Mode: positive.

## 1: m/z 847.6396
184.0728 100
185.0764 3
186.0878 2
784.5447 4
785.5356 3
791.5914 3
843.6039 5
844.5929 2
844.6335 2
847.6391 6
Tentatively the lipid PC O-42:7 (C50H88NO7P, [M+H]+). What was isolated is the M+1 isotope of that ion. RT = 9.7 min

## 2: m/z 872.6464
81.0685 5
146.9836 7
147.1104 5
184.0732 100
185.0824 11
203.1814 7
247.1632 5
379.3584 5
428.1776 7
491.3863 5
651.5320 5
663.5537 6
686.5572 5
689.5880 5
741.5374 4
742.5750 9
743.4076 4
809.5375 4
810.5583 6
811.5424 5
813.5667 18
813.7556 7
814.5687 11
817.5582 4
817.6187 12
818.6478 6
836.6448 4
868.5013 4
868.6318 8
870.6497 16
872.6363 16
Tentatively the lipid PC O-44:8 (C52H90NO7P, [M+H]+). A better scan would help confirm this. RT = 9.7 min.
Peak assignments: m/z 814.5687 C48H81NO7P+ loss of C4H10; m/z 742.5750 C49H76NO4+; m/z 491.3863 C34H51O2+; m/z 185.0824 C12H11NO+•; m/z 146.9836 C4H4O4P+

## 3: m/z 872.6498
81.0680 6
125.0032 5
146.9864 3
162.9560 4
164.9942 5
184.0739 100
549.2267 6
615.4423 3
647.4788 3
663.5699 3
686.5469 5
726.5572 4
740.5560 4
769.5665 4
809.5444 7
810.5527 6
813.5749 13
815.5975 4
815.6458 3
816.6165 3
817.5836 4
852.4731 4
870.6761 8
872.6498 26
Ion formula probably C52H91NO7P+. A better scan would help confirm this. RT = 9.7 min

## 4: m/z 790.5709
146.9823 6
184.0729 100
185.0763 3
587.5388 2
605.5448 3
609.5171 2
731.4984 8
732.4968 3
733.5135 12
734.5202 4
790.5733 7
Ion formula probably C44H82NNaO7P+. Class: Glycerophospholipids. RT = 9.7 min.
Peak assignments: m/z 790.5733 C44H82NNaO7P+ precursor; m/z 731.4984 C41H73NaO7P+ loss of C3H9N

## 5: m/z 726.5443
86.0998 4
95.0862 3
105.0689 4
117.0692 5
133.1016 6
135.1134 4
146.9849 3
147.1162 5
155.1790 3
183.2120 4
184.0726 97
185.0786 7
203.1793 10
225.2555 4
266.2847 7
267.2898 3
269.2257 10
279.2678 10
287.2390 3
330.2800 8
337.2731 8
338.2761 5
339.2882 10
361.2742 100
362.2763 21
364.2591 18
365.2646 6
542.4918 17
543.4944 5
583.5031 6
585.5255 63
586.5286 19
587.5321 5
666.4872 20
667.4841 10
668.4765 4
Ion formula probably C41H77NO7P+. Class: Glycerophospholipids. RT = 10.0 min.
Peak assignments: m/z 583.5031 C39H67O3+; m/z 542.4918 C36H64NO2+; m/z 364.2591 C18H39NO4P+; m/z 339.2882 C21H39O3+; m/z 337.2731 C21H37O3+; m/z 279.2678 C19H35O+; m/z 269.2257 C20H29+; m/z 203.1793 C15H23+; m/z 147.1162 C11H15+; m/z 133.1016 C10H13+; m/z 117.0692 C9H9+

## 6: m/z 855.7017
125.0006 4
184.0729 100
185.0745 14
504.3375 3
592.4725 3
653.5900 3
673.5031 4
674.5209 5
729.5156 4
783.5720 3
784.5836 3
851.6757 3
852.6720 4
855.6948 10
Tentatively the lipid PC O-42:3 (C50H96NO7P, [M+H]+). What was isolated is the M+1 isotope of that ion. RT = 10.3 min

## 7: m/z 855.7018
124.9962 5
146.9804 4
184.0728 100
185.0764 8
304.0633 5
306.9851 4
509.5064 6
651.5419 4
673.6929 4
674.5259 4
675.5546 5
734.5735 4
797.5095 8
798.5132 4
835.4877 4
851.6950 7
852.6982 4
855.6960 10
Tentatively the lipid PC O-42:3 (C50H96NO7P, [M+H]+). What was isolated is the M+1 isotope of that ion. RT = 10.4 min

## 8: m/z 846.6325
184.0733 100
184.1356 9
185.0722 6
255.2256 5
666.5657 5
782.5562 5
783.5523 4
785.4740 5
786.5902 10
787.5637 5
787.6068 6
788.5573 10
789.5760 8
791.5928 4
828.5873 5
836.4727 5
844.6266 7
Tentatively the lipid PC O-42:7 (C50H88NO7P, [M+H]+). A better scan would help confirm this. RT = 10.4 min.
Peak assignments: m/z 791.5928 C47H84O7P+ loss of C3H5N; m/z 789.5760 C47H82O7P+ loss of C3H7N; m/z 788.5573 C46H79NO7P+ loss of C4H10; m/z 787.5637 C47H80O7P+ loss of C3H9N; m/z 786.5902 C48H83O6P+•

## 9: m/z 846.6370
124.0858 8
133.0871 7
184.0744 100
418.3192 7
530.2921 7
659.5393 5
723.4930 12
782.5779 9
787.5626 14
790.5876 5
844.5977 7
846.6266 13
Likely the lipid PC O-42:7 (C50H88NO7P, [M+H]+). RT = 10.5 min.
Peak assignments: m/z 846.6266 C50H89NO7P+ precursor; m/z 787.5626 C47H80O7P+ loss of C3H9N; m/z 782.5779 C48H81NO5P+ loss of C2H8O2

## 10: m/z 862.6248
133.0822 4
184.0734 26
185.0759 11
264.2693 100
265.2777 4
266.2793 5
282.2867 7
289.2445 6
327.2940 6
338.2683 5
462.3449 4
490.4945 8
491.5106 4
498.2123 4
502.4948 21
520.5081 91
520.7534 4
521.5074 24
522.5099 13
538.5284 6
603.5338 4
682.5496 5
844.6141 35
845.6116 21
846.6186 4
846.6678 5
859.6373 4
Ion formula C46H88NO13+; adduct and structure open. A better scan would help confirm this. RT = 10.5 min

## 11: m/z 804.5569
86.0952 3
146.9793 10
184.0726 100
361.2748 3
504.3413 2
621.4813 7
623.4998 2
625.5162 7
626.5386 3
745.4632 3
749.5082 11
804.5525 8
Ion C46H79NO8P+, likely [M+H]+ of C46H78NO8P; structure open. Class: Glycerophospholipids. A better scan would help confirm this. RT = 10.5 min.
Peak assignments: m/z 804.5525 C46H79NO8P+ precursor; m/z 749.5082 C43H74O8P+ loss of C3H5N; m/z 621.4813 C34H70O7P+

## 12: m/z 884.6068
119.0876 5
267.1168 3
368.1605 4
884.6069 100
Ion formula C46H87NNaO13+; adduct and structure open. Class: Sphingolipids. Another ion of the same compound would help confirm this. RT = 10.6 min.
Peak assignments: m/z 884.6069 C46H87NNaO13+ precursor; m/z 267.1168 C21H15+

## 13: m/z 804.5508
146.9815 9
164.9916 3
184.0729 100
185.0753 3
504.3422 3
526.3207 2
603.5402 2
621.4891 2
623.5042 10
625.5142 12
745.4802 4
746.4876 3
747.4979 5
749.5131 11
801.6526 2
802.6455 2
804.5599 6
Likely the lipid PC 38:7 (C46H78NO8P, [M+H]+). RT = 10.7 min.
Peak assignments: m/z 749.5131 C46H72NO5P+•; m/z 745.4802 C43H70O8P+ loss of C3H9N; m/z 623.5042 C44H65NO+•

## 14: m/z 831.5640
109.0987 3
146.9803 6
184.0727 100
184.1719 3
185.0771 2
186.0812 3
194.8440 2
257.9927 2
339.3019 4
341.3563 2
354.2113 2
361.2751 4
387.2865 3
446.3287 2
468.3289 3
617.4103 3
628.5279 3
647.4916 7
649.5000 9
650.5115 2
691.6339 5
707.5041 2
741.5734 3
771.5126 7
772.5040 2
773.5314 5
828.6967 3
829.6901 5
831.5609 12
Tentatively the lipid PE 42:9 (C47H76NO8P, [M+NH4]+). RT = 10.7 min

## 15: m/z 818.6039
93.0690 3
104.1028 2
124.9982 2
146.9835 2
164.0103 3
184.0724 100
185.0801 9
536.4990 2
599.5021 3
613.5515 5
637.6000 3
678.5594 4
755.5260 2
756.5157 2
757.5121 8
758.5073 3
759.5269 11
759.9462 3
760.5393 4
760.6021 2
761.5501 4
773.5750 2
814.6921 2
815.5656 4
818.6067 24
Ion C48H85NO7P+, likely [M+H]+ of C48H84NO7P; structure open. Class: Glycerophospholipids. A better scan would help confirm this. RT = 10.8 min.
Peak assignments: m/z 818.6067 C48H85NO7P+ precursor; m/z 759.5269 C45H76O7P+ loss of C3H9N; m/z 613.5515 C41H73O3+; m/z 185.0801 C9H13O4+

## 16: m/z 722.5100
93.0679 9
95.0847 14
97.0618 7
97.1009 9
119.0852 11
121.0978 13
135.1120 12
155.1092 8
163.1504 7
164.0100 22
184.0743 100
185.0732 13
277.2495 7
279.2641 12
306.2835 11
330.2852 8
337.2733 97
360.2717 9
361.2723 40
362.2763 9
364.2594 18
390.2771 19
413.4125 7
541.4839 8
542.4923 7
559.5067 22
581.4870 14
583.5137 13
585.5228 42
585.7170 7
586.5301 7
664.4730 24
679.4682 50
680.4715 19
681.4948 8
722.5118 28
Ion formula probably C39H74NNaO7P+. Class: Glycerophospholipids. RT = 10.8 min.
Peak assignments: m/z 722.5118 C39H74NNaO7P+ precursor; m/z 586.5301 C35H73NO3P+; m/z 581.4870 C37H66NaO3+; m/z 559.5067 C37H67O3+; m/z 542.4923 C36H64NO2+; m/z 413.4125 C30H53+; m/z 390.2771 C27H36NO+; m/z 361.2723 C23H37O3+; m/z 337.2733 C21H37O3+; m/z 279.2641 C17H36NaO+; m/z 277.2495 C17H34NaO+; m/z 119.0852 C9H11+; m/z 97.1009 C7H13+; m/z 97.0618 C4H10NaO+; m/z 95.0847 C7H11+

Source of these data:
Organism or sample type: Homo sapiens
Mass spectrometer: maXis
Preparation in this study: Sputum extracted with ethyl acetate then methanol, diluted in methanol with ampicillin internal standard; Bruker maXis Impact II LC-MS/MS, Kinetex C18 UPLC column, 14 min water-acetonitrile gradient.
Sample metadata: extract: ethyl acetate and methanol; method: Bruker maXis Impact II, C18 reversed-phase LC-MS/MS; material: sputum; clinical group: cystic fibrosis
Study: Longitudinal CF Sputum Samples
